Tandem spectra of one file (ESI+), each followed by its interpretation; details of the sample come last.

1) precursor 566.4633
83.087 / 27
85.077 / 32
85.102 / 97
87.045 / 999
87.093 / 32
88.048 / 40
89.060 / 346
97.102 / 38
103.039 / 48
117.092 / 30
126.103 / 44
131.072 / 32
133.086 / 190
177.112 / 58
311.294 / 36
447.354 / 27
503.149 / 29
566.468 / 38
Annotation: [M+NH4]+ of C30H60O8; a weak lead is CCCCCCCCCCCCCCCCOCCOCCOCCOCCOCCOCCOC(C)=O or something close to it. RT = 369 s.
Ranked candidates for C30H60O8 [M+NH4]+: CCCCCCCCCCCCCCCCOCCOCCOCCOCCOCCOCCOC(C)=O: 0.54; other: 0.46
Peak assignments: 85.102 C6H13+; 87.045 C4H7O2+; 103.039 C4H7O3+; 566.468 C30H64NO8+ (precursor)

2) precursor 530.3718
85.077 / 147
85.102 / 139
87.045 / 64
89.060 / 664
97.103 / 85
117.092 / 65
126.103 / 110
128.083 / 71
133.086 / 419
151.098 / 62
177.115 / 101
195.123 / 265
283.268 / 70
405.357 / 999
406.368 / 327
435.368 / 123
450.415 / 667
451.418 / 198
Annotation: Mass differences fit SO3 to 450.415. By mass alone: 126.103 C6H12N3+, 89.060 C4H9O2+, 85.102 C6H13+. Often a marker: 89.060 (polyethylene glycol unit); isomers are possible. Formula: undetermined. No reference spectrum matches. RT = 378 s

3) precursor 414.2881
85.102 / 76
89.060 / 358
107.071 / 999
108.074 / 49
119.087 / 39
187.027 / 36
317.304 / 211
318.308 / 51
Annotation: [M+NH4]+ of C19H40O6S; a weak lead is 2-(2-pentadecoxyethoxy)ethyl hydrogen sulfate, CCCCCCCCCCCCCCCOCCOCCOS(=O)(=O)O or something close to it. Class: Organic sulfuric acids and derivatives. RT = 369 s.
Ranked candidates for C19H40O6S [M+NH4]+: 2-(2-pentadecoxyethoxy)ethyl hydrogen sulfate, CCCCCCCCCCCCCCCOCCOCCOS(=O)(=O)O: 0.68; other: 0.32
Peak assignments: 85.102 C6H13+; 89.060 C4H9O2+; 107.071 C4H11O3+; 317.304 C19H41O3+ (loss of H3NO3S)

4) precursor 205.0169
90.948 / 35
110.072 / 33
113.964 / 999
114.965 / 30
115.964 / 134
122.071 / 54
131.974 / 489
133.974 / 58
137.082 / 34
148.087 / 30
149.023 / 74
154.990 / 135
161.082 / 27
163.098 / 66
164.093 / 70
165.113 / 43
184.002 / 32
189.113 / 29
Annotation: Reads as iron adduct ion (FeC7H9N4+). RT = 370 s

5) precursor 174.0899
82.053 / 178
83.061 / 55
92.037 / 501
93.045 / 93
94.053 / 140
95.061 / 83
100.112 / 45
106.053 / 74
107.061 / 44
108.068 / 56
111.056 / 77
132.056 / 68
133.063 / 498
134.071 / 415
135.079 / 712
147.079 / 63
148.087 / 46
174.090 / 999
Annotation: By mass alone: 134.071 C7H8N3+, 132.056 C7H6N3+, 107.061 C6H7N2+, 95.061 C5H7N2+. Formula: undetermined. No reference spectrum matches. RT = 371 s

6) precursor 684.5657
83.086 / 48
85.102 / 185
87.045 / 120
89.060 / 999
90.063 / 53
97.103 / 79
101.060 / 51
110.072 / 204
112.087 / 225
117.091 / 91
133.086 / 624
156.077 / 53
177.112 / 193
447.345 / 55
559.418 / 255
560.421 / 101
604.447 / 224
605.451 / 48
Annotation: Likely formula C36H74O10 ([M+NH4]+, ion C36H78NO10+). RT = 378 s.
Ranked candidates for C36H74O10 [M+NH4]+: CCCCCCCCCCCCCCCCCCOCCOCCOCCOCCOCCOCCOCCOCCOCCO: 0.44; other: 0.56
Peak assignments: 83.086 C6H11+; 85.102 C6H13+; 87.045 C4H7O2+; 101.060 C5H9O2+; 117.091 C6H13O2+

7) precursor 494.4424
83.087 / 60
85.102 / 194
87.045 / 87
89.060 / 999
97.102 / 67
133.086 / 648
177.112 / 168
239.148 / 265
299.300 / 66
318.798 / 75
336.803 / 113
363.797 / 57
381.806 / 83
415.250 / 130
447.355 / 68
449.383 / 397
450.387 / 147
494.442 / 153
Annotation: Best ion formula, uncertain: C27H60NO6+. A better scan would help confirm this. RT = 379 s.
Ranked candidates for C27H56O6 [M+NH4]+: CCCCCCCCCCCCCCOCC(C)OCC(C)OCC(C)OCCOCCO: 0.14; other: 0.86
Peak assignments: 85.102 C6H13+; 239.148 C10H23O6+; 449.383 C25H53O6+ (loss of C2H7N); 494.442 C27H60NO6+ (precursor)

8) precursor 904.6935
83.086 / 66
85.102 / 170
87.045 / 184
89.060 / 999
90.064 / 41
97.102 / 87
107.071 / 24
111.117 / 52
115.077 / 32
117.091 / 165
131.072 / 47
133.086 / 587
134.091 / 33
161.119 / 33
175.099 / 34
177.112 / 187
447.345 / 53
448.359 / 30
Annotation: Likely formula C46H94O15 ([M+NH4]+, ion C46H98NO15+). Class: Organooxygen compounds. RT = 375 s.
Ranked candidates for C46H94O15 [M+NH4]+: CCCCCCCCCCCCCCCCCCOCCOCCOCCOCCOCCOCCOCCOCCOCCOCCOCCOCCOCCOCCO: 0.48; other: 0.52
Peak assignments: 83.086 C6H11+; 85.102 C6H13+; 87.045 C4H7O2+; 89.060 C4H9O2+; 97.102 C7H13+; 111.117 C8H15+; 117.091 C6H13O2+; 177.112 C8H17O4+; 447.345 C28H47O4+

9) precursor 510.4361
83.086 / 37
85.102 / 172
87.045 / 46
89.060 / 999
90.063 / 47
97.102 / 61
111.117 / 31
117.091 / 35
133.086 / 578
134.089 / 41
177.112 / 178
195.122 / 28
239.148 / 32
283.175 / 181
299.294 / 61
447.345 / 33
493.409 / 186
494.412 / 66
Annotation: [M+NH4]+ of C27H56O7; a weak lead is CCCCCCCCCCCCCCCOCCOCCOCCOCCOCCOCCO or something close to it. Class: Organooxygen compounds. RT = 379 s.
Ranked candidates for C27H56O7 [M+NH4]+: CCCCCCCCCCCCCCCOCCOCCOCCOCCOCCOCCO: 0.51; other: 0.49
Peak assignments: 85.102 C6H13+; 87.045 C4H7O2+; 97.102 C7H13+; 283.175 C12H27O7+; 493.409 C27H57O7+ (loss of NH3)

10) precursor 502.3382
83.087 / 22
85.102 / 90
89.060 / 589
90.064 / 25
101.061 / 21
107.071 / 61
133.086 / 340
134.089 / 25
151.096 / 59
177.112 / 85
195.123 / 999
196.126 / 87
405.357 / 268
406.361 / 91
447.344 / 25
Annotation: [M+NH4]+ of C23H48O8S; a weak lead is CCCCCCCCCCCCCCCOCCOCCOCCOCCOS(=O)(=O)O or something close to it. Class: Organic sulfuric acids and derivatives. RT = 370 s.
Ranked candidates for C23H48O8S [M+NH4]+: CCCCCCCCCCCCCCCOCCOCCOCCOCCOS(=O)(=O)O: 0.64; other: 0.36
Peak assignments: 85.102 C6H13+; 89.060 C4H9O2+; 107.071 C4H11O3+; 151.096 C6H15O4+; 177.112 C8H17O4+; 195.123 C8H19O5+; 405.357 C23H49O5+ (loss of H3NO3S)

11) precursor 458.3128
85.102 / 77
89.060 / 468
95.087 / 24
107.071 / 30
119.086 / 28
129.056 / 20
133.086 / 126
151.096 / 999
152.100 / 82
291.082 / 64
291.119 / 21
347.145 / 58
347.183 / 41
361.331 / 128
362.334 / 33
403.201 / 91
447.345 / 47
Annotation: [M+NH4]+ of C21H44O7S; a weak lead is 2-[2-(2-pentadecoxyethoxy)ethoxy]ethyl hydrogen sulfate, CCCCCCCCCCCCCCCOCCOCCOCCOS(=O)(=O)O or something close to it. Class: Organic sulfuric acids and derivatives. RT = 368 s.
Ranked candidates for C21H44O7S [M+NH4]+: 2-[2-(2-pentadecoxyethoxy)ethoxy]ethyl hydrogen sulfate, CCCCCCCCCCCCCCCOCCOCCOCCOS(=O)(=O)O: 0.69; other: 0.31
Peak assignments: 85.102 C6H13+; 89.060 C4H9O2+; 151.096 C6H15O4+; 361.331 C21H45O4+ (loss of H3NO3S)

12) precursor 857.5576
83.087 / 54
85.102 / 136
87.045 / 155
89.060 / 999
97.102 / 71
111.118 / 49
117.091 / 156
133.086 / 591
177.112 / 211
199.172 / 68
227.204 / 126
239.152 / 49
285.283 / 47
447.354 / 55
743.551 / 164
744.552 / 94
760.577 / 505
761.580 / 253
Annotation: By mass alone: 117.091 C6H13O2+, 97.102 C7H13+, 89.060 C4H9O2+, 85.102 C6H13+. Often a marker: 89.060 (polyethylene glycol unit); isomers are possible. Formula: undetermined. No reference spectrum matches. RT = 368 s

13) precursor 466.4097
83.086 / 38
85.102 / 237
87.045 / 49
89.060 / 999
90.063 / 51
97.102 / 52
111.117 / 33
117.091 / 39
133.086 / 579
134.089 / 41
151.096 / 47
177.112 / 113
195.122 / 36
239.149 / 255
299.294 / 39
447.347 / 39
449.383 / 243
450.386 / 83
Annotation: [M+NH4]+ of C25H52O6; a weak lead is CCCCCCCCCCCCCCCOCCOCCOCCOCCOCCO or something close to it. Class: Organooxygen compounds. RT = 379 s.
Ranked candidates for C25H52O6 [M+NH4]+: CCCCCCCCCCCCCCCOCCOCCOCCOCCOCCO: 0.54; other: 0.46
Peak assignments: 85.102 C6H13+; 87.045 C4H7O2+; 97.102 C7H13+; 151.096 C6H15O4+; 239.149 C10H23O6+; 449.383 C25H53O6+ (loss of NH3)

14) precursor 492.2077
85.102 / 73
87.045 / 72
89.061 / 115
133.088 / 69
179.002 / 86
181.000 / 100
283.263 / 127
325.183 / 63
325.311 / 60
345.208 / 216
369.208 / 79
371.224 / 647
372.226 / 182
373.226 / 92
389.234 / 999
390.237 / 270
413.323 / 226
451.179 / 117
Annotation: By mass alone: 87.045 C4H7O2+, 85.102 C6H13+. Formula: undetermined. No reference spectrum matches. RT = 370 s

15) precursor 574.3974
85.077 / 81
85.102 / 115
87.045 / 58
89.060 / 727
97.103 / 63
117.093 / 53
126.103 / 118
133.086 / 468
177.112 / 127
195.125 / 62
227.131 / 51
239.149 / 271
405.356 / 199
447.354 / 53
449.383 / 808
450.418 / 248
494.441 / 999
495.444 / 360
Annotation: Mass differences fit SO3 to 494.441. By mass alone: 126.103 C6H12N3+, 89.060 C4H9O2+, 85.102 C6H13+, 85.077 C4H9N2+. Often a marker: 89.060 (polyethylene glycol unit); isomers are possible. Formula: undetermined. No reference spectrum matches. RT = 378 s

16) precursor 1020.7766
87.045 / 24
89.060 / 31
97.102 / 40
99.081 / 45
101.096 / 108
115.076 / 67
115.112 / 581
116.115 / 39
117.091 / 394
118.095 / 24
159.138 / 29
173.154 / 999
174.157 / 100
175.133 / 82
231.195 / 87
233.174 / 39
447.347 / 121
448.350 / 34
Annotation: Best ion formula, uncertain: C52H110NO17+. RT = 368 s.
Ranked candidates for C52H106O17 [M+NH4]+: CCCCOCC(C)OCC(C)OCC(C)OCC(C)OCC(C)OCC(C)OCC(C)OCC(C)OCC(C)OCC(C)OCC(C)OCC(C)OCC(C)OCC(C)OCC(C)OCC(C)O: 0.48; other: 0.52
Peak assignments: 99.081 C6H11O+; 101.096 C6H13O+; 115.076 C6H11O2+; 115.112 C7H15O+; 117.091 C6H13O2+; 173.154 C10H21O2+; 175.133 C9H19O3+; 231.195 C13H27O3+; 447.347 C28H47O4+

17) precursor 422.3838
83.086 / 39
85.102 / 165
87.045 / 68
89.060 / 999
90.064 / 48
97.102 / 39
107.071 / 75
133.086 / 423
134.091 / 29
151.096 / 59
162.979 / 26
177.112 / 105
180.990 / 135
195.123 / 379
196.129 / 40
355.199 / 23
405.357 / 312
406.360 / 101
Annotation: [M+NH4]+ of C23H48O5; a weak lead is 2-[2-[2-(2-pentadecoxyethoxy)ethoxy]ethoxy]ethanol, CCCCCCCCCCCCCCCOCCOCCOCCOCCO or something close to it. Class: Organooxygen compounds. RT = 379 s.
Ranked candidates for C23H48O5 [M+NH4]+: 2-[2-[2-(2-pentadecoxyethoxy)ethoxy]ethoxy]ethanol, CCCCCCCCCCCCCCCOCCOCCOCCOCCO: 0.53; other: 0.47
Peak assignments: 85.102 C6H13+; 87.045 C4H7O2+; 107.071 C4H11O3+; 151.096 C6H15O4+; 195.123 C8H19O5+; 405.357 C23H49O5+ (loss of NH3)

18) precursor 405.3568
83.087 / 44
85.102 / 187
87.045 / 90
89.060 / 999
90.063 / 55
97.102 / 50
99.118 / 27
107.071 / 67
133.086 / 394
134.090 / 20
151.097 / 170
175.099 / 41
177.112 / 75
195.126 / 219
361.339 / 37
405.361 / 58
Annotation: [M+H]+ of C23H48O5; a weak lead is 2-[2-[2-(2-pentadecoxyethoxy)ethoxy]ethoxy]ethanol, CCCCCCCCCCCCCCCOCCOCCOCCOCCO or something close to it. Class: Organooxygen compounds. RT = 378 s.
Ranked candidates for C23H48O5 [M+H]+: 2-[2-[2-(2-pentadecoxyethoxy)ethoxy]ethoxy]ethanol, CCCCCCCCCCCCCCCOCCOCCOCCOCCO: 0.69; other: 0.31
Peak assignments: 85.102 C6H13+; 87.045 C4H7O2+; 97.102 C7H13+; 107.071 C4H11O3+; 151.097 C6H15O4+; 405.361 C23H49O5+ (precursor)

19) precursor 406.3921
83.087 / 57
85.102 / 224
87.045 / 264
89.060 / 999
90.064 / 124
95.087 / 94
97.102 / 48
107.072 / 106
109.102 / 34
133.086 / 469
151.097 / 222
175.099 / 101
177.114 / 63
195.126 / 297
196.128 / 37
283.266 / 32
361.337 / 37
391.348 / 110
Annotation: By mass alone: 89.060 C4H9O2+, 87.045 C4H7O2+, 85.102 C6H13+. Often a marker: 89.060 (polyethylene glycol unit); isomers are possible. Formula: undetermined. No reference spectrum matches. RT = 375 s

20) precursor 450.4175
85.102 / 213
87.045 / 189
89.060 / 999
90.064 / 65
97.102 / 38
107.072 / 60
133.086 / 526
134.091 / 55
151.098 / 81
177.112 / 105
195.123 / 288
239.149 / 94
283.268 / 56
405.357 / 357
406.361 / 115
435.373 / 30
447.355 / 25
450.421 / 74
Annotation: Best ion formula, uncertain: C25H56NO5+. A better scan would help confirm this. RT = 378 s.
Peak assignments: 85.102 C6H13+; 87.045 C4H7O2+; 195.123 C8H19O5+; 405.357 C23H49O5+ (loss of C2H7N); 450.421 C25H56NO5+ (precursor)

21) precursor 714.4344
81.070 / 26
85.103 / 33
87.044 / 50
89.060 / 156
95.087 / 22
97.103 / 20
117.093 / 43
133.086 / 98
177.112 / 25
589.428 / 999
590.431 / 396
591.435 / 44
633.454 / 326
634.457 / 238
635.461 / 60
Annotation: By mass alone: 89.060 C4H9O2+. Often a marker: 89.060 (polyethylene glycol unit); isomers are possible. Candidate ion formulas, none certain: C37H65NO10P+ (81% of fragment height). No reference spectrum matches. RT = 367 s

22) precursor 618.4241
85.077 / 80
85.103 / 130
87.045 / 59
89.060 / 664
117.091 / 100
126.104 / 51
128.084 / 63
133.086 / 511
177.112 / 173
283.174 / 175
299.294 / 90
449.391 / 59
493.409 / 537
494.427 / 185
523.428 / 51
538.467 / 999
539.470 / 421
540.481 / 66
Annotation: Mass differences fit SO3 to 538.467. By mass alone: 117.091 C6H13O2+, 89.060 C4H9O2+. Often a marker: 89.060 (polyethylene glycol unit); isomers are possible. Formula: undetermined. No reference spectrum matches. RT = 380 s

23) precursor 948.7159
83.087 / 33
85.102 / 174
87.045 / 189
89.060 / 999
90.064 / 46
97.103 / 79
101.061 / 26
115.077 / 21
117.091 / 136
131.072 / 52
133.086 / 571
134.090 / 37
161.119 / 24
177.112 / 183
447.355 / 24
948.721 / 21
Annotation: Likely formula C48H98O16 ([M+NH4]+, ion C48H102NO16+). RT = 376 s.
Ranked candidates for C48H98O16 [M+NH4]+: CCCCCCCCCCCCCCCCCCOCCOCCOCCOCCOCCOCCOCCOCCOCCOCCOCCOCCOCCOCCOCCO: 0.48; other: 0.52
Peak assignments: 85.102 C6H13+; 87.045 C4H7O2+; 89.060 C4H9O2+; 117.091 C6H13O2+; 177.112 C8H17O4+; 948.721 C48H102NO16+ (precursor)

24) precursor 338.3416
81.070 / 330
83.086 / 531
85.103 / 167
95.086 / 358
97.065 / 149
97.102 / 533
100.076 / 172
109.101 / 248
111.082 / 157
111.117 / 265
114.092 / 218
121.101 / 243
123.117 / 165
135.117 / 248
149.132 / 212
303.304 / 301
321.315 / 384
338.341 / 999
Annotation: Likely formula C22H43NO ([M+H]+, ion C22H44NO+). Class: Fatty Acyls. RT = 372 s.
Peak assignments: 81.070 C6H9+; 83.086 C6H11+; 95.086 C7H11+; 97.065 C6H9O+; 97.102 C7H13+; 100.076 C5H10NO+; 109.101 C8H13+; 111.117 C8H15+; 114.092 C6H12NO+; 121.101 C9H13+; 123.117 C9H15+; 135.117 C10H15+; 149.132 C11H17+; 303.304 C22H39+ (loss of H2O + NH3); 321.315 C22H41O+ (loss of NH3); 338.341 C22H44NO+ (precursor)

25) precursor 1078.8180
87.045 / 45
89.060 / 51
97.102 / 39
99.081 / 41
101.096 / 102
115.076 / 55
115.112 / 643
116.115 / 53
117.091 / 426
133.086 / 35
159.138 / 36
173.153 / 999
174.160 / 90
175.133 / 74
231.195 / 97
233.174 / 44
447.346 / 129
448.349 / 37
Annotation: By mass alone: 117.091 C6H13O2+, 115.112 C7H15O+, 115.076 C6H11O2+, 101.096 C6H13O+, 89.060 C4H9O2+. Formula: undetermined. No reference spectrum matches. RT = 376 s

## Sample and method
Listed for the study as a whole: Homo sapiens, environmental samples
MS platform: Orbitrap (Q-Exactive)
Study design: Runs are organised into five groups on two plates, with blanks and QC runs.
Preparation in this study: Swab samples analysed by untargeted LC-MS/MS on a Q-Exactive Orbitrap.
Material: swab
